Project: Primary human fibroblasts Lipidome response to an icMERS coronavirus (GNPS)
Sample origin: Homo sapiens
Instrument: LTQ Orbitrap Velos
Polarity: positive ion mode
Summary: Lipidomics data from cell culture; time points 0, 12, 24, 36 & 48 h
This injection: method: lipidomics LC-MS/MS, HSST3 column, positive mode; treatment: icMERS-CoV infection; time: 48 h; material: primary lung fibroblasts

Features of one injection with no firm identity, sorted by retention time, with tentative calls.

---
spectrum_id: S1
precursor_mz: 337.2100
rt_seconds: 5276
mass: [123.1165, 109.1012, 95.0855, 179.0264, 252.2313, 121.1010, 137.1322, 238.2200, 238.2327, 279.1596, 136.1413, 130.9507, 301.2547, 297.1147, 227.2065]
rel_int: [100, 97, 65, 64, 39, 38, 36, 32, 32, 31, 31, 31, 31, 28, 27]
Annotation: Fragments: 123.1165 C9H15+, 121.1010 C9H13+, 109.1012 C8H13+, 95.0855 C7H11+. Best ion formula, uncertain: C18H29N2O4+. (p = 0.61)

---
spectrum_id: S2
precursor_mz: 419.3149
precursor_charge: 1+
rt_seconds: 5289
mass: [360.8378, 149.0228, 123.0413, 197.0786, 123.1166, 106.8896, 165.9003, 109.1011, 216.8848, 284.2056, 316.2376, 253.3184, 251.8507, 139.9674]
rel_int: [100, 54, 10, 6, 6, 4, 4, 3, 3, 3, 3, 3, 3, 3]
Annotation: Best ion formula, uncertain: C26H43O4+. A better scan would help confirm this. Much of the strong signal is not assigned to this ion.

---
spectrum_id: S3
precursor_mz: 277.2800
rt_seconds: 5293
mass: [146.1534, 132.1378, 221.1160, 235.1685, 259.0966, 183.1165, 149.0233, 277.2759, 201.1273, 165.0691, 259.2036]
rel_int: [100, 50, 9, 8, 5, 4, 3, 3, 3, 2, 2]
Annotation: Unknown.

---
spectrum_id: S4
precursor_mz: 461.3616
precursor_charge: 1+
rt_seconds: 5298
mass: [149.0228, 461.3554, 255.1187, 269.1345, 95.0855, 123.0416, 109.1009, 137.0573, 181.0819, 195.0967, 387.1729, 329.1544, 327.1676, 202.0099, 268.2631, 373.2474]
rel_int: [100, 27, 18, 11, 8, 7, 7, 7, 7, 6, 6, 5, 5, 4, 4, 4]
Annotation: Best ion formula, uncertain: C29H49O4+. A better scan would help confirm this. (p = 0.72).
Candidates for C29H48O4 [M+H]+, with the chance of each: 1-O-decyl 2-O-undecyl benzene-1,2-dicarboxylate, CCCCCCCCCCCOC(=O)c1ccccc1C(=O)OCCCCCCCCCC (0.13); 1-O-decyl 2-O-(9-methyldecyl) benzene-1,2-dicarboxylate, CCCCCCCCCCOC(=O)c1ccccc1C(=O)OCCCCCCCCC(C)C (0.04); 1-O-hexadecyl 2-O-(3-methylbutyl) benzene-1,2-dicarboxylate, CCCCCCCCCCCCCCCCOC(=O)c1ccccc1C(=O)OCCC(C)C (0.03); not listed (0.80)

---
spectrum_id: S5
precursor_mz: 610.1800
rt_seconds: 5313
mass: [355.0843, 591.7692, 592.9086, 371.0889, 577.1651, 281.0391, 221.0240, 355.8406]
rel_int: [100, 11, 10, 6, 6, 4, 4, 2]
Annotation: Reads as siloxane background ion. A better scan would help confirm this. (p = 0.93)

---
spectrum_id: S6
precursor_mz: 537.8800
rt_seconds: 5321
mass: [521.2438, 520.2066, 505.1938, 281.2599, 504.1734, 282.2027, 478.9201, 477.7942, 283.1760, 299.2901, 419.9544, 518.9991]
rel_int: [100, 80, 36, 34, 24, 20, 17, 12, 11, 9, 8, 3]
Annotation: Reads as inorganic or metal-containing ion. A better scan would help confirm this. (p = 0.78)

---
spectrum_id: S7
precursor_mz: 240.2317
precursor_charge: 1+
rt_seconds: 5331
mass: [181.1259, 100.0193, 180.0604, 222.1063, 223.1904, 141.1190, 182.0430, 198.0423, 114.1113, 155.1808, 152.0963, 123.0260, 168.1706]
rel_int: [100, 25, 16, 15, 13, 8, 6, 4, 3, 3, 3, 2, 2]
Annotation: Best ion formula, uncertain: C15H30NO+. A better scan would help confirm this. Much of the strong signal is not assigned to this ion.

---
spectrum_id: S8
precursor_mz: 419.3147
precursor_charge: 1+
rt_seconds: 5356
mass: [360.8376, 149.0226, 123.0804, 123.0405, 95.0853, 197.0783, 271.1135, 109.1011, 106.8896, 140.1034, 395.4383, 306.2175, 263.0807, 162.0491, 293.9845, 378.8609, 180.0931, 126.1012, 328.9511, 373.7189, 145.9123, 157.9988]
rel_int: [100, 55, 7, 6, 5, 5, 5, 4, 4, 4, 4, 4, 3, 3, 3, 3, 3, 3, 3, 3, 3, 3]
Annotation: Main product ions: 149.0226 C8H5O3+, 123.0804 C8H11O+, 95.0853 C7H11+. Ion C26H43O4+, likely [M+H]+ of C26H42O4; structure open. Much of the strong signal is not assigned to this ion.

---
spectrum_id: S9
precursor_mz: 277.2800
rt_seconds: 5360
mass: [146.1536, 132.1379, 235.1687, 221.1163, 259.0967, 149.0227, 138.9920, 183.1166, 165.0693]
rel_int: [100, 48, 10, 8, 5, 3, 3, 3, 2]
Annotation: Not annotated.

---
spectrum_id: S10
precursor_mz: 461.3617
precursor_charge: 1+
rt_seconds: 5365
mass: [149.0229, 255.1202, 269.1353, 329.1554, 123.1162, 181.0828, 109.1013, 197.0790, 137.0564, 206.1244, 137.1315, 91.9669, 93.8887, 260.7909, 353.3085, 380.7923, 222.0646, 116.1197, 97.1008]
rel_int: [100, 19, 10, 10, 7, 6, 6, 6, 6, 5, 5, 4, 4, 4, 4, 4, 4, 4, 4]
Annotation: Best ion formula, uncertain: C29H49O4+. A better scan would help confirm this. (p = 0.72).
Candidates for C29H48O4 [M+H]+, with the chance of each: 1-O-decyl 2-O-undecyl benzene-1,2-dicarboxylate, CCCCCCCCCCCOC(=O)c1ccccc1C(=O)OCCCCCCCCCC (0.13); 1-O-decyl 2-O-(9-methyldecyl) benzene-1,2-dicarboxylate, CCCCCCCCCCOC(=O)c1ccccc1C(=O)OCCCCCCCCC(C)C (0.04); 1-O-hexadecyl 2-O-(3-methylbutyl) benzene-1,2-dicarboxylate, CCCCCCCCCCCCCCCCOC(=O)c1ccccc1C(=O)OCCC(C)C (0.03); 2-O-(8-methylnonyl) 1-O-undecyl benzene-1,2-dicarboxylate, CCCCCCCCCCCOC(=O)c1ccccc1C(=O)OCCCCCCCC(C)C (0.03); not listed (0.77)

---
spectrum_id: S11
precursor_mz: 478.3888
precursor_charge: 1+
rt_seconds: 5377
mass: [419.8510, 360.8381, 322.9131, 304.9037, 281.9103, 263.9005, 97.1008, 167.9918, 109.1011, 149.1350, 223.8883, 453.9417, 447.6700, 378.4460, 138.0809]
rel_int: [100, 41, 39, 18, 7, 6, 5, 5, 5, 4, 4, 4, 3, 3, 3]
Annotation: Best ion formula, uncertain: C29H52NO4+. A better scan would help confirm this. Much of the strong signal is not assigned to this ion.

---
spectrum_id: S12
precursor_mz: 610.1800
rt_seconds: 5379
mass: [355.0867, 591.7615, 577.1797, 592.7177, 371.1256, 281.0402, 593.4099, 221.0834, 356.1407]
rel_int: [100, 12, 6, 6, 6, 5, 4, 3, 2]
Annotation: Reads as siloxane background ion. A better scan would help confirm this. (p = 0.93)

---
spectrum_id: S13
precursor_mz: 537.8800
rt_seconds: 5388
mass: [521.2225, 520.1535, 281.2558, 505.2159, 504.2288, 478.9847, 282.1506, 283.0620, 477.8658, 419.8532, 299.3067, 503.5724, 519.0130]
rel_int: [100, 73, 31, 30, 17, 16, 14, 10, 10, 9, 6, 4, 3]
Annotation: Reads as inorganic or metal-containing ion. A better scan would help confirm this. (p = 0.78)

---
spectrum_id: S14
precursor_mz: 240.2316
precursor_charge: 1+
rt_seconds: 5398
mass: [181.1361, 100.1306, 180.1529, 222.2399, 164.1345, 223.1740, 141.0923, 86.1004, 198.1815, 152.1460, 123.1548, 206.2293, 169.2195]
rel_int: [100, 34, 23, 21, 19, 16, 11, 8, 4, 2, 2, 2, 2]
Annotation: Best ion formula, uncertain: C15H30NO+. A better scan would help confirm this. Much of the strong signal is not assigned to this ion.
